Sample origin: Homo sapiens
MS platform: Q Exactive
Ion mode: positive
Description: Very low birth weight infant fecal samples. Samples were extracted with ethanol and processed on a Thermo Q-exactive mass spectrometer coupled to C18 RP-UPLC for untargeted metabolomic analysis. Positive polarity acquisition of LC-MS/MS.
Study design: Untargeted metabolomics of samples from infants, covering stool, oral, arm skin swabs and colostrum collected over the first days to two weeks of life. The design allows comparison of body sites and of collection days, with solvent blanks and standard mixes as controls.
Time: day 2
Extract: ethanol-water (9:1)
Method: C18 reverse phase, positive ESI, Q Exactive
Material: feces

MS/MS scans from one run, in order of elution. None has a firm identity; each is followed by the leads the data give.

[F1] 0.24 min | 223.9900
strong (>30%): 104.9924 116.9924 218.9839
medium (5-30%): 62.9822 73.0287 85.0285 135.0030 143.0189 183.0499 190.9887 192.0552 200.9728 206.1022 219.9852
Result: Likely inorganic or metal-containing ion. This scan alone may not settle the call.

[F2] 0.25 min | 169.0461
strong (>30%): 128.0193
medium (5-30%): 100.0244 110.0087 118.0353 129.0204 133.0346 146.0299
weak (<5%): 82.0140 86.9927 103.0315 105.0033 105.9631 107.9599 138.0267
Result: Likely magnesium adduct ion: MgC5H9N2O3+. This scan alone may not settle the call.

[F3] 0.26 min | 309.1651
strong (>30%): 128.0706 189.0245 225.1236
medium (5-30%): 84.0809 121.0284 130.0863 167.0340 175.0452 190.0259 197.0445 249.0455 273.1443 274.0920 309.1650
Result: Ion formula C12H25N2O7+; adduct and structure open. This scan alone may not settle the call.

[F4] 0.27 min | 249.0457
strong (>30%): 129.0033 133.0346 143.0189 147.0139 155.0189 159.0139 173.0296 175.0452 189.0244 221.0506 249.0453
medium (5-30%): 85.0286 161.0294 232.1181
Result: Losses from the precursor: CO to 221.0506, C2H4O2 to 189.0244, C2H2O3 to 175.0452. Tentative formulas, best first: C6H9N4O7+ 0.14. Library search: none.

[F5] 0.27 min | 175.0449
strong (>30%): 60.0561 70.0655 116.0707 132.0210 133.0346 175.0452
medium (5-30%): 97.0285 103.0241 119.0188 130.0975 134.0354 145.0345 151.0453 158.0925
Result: Losses from the precursor: CH2O to 145.0345, C2H2O to 133.0346. No formula scored well. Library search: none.

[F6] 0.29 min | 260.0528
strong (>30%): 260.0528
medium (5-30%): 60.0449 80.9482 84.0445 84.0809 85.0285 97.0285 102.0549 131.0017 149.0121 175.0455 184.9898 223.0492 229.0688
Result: Best ion formula, uncertain: C8H15KNO6+. This ion alone may not settle the call.

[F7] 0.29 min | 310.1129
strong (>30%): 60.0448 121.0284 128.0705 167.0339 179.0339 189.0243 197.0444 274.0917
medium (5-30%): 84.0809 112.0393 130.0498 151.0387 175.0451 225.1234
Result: [M+H]+ of C11H19NO9; best candidate, uncertain: N-acetylneuraminate, CC(=O)NC1C(O)CC(O)(C(=O)O)OC1C(O)C(O)CO.
Fragment ions: 60.0448: C2H6NO+; 84.0809: C5H10N+; 112.0393: C5H6NO2+; 121.0284: C7H5O2+; 128.0705: C6H10NO2+; 130.0498: C5H8NO3+; 151.0387: C8H7O3+; 167.0339: C8H7O4+; 179.0339: C9H7O4+; 189.0243: C3H9O9+; 197.0444: C9H9O5+; 274.0917: C11H16NO7+
Chance of each structure for C11H19NO9 [M+H]+: N-acetylneuraminate, CC(=O)NC1C(O)CC(O)(C(=O)O)OC1C(O)C(O)CO 0.66; Aceneuramic acid, CC(=O)NC(C(O)CC(=O)C(=O)O)C(O)C(O)C(O)CO 0.06; none of these 0.28

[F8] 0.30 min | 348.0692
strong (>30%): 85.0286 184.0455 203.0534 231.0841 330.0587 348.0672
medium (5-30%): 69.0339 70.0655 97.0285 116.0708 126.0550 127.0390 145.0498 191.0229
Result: Losses from the precursor: H2O to 330.0587. Low-mass fragments fit 116.0708 C5H10NO2+, 85.0286 C4H5O2+, 70.0655 C4H8N+, 69.0339 C4H5O+. Commonly read as 70.0655 (proline immonium), though other structures fit. No formula scored well. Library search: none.

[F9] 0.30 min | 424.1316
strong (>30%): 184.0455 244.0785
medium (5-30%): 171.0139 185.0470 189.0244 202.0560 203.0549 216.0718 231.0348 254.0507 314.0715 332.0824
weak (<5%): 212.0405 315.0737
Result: No formula scored well. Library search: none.

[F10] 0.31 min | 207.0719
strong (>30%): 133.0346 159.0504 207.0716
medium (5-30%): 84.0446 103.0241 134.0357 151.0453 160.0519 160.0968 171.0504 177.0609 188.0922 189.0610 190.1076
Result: Losses from the precursor: H2O to 189.0610, CH2O to 177.0609, 2 H2O to 171.0504. No formula scored well. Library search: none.

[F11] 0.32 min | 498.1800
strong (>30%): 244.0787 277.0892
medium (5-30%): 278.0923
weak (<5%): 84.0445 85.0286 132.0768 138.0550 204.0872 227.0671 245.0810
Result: Best ion formula, uncertain: C19H32NO14+. This scan alone may not settle the call.

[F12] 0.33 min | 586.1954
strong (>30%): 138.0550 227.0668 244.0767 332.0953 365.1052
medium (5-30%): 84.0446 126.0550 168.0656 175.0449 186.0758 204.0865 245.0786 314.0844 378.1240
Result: Best ion formula, uncertain: C21H33N5NaO13+.
Fragment ions: 84.0446: C4H6NO+; 126.0550: C6H8NO2+; 138.0550: C7H8NO2+; 168.0656: C8H10NO3+

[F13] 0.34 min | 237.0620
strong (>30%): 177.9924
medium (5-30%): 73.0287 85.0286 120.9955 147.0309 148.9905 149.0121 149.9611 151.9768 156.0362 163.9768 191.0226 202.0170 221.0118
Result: Low-mass fragments fit 85.0286 C4H5O2+, 73.0287 C3H5O2+. No formula scored well. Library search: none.

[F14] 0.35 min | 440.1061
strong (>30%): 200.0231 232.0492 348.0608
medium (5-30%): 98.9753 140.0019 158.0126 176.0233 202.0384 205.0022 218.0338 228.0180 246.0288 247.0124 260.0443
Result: Likely metal adduct ion.

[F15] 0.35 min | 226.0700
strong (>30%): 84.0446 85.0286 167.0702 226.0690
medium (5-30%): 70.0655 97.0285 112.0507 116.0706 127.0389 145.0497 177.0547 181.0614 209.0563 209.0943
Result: Losses from the precursor: C5H7NO3 to 97.0285. Tentative formulas, best first: C10H12NO5+ 0.69. If right, neutral C10H11NO5, [M+H]+. Under C10H12NO5+: fragment formulas: 167.0702 C9H11O3+, 145.0497 C6H9O4+, 127.0389 C6H7O3+, 97.0285 C5H5O2+, 85.0286 C4H5O2+, 84.0446 C4H6NO+, 70.0655 C4H8N+. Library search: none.
